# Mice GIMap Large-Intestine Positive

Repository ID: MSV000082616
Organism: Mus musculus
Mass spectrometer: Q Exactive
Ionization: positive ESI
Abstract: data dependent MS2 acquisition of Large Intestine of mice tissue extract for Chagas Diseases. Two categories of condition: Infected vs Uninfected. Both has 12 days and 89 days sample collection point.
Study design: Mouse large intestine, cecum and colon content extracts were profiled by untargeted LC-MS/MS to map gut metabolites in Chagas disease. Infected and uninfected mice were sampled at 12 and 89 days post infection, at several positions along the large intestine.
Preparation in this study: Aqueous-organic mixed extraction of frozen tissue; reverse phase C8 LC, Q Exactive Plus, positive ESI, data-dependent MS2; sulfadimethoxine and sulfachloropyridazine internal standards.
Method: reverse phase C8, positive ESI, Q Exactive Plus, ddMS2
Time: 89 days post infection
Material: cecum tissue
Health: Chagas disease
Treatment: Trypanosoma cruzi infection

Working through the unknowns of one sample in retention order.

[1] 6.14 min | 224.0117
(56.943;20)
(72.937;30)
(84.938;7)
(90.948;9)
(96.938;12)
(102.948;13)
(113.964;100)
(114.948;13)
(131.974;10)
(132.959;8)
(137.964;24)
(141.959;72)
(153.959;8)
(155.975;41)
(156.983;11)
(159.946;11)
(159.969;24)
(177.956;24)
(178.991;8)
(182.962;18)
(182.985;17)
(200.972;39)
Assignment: Reads as inorganic or metal-containing ion.

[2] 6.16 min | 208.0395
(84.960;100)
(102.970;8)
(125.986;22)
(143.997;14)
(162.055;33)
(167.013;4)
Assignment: Probably not a sample metabolite as such: calcium adduct ion, CaC7H10N3O2+.

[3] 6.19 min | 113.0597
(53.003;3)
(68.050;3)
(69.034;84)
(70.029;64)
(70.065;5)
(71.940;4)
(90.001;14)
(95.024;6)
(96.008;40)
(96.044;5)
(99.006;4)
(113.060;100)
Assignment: The ion is C6H9O2+.

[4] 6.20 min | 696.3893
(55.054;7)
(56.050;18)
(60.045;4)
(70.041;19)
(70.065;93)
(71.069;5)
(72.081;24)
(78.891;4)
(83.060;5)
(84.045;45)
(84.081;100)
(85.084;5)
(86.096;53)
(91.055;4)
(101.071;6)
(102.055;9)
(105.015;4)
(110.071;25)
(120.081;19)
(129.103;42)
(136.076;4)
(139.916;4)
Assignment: Small ions: 129.103 C6H13N2O+, 120.081 C8H10N+, 110.071 C5H8N3+, 102.055 C4H8NO2+, 101.071 C4H9N2O+, 86.096 C5H12N+, 84.081 C5H10N+, 84.045 C4H6NO+, 83.060 C4H7N2+, 72.081 C4H10N+, 70.065 C4H8N+, 56.050 C3H6N+, 55.054 C4H7+. Often a marker: 120.081 (phenylalanine immonium), 110.071 (histidine immonium), 86.096 (leucine or isoleucine immonium); isomers are possible.

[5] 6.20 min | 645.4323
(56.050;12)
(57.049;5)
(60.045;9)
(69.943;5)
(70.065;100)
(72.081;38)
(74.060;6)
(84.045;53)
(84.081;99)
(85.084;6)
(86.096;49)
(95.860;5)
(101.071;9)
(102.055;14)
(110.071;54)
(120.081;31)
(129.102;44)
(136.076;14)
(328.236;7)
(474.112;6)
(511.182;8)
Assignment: Small ions: 136.076 C8H10NO+, 129.102 C6H13N2O+, 120.081 C8H10N+, 110.071 C5H8N3+, 102.055 C4H8NO2+, 101.071 C4H9N2O+, 86.096 C5H12N+, 84.081 C5H10N+, 84.045 C4H6NO+, 74.060 C3H8NO+, 72.081 C4H10N+, 70.065 C4H8N+, 60.045 C2H6NO+, 56.050 C3H6N+. Often a marker: 120.081 (phenylalanine immonium), 110.071 (histidine immonium), 86.096 (leucine or isoleucine immonium); isomers are possible.

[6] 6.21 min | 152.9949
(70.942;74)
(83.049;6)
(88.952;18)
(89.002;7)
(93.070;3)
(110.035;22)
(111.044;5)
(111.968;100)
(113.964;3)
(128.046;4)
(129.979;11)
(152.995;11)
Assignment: Reads as inorganic or metal-containing ion. This scan alone may not settle the call.

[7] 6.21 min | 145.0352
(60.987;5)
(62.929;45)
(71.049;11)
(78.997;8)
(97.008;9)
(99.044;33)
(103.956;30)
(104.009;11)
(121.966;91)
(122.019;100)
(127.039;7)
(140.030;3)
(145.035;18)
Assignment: Reads as inorganic or metal-containing ion. This scan alone may not settle the call.

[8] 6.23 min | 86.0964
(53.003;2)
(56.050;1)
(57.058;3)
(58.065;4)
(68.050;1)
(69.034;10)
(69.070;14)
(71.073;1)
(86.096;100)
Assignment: C5H12N+; most likely C5H11N as [M+H]+. No structure assigned.
Fragment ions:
56.050 = C3H6N+ loss of C2H6
58.065 = C3H8N+ loss of C2H4
69.070 = C5H9+ loss of NH3
86.096 = precursor
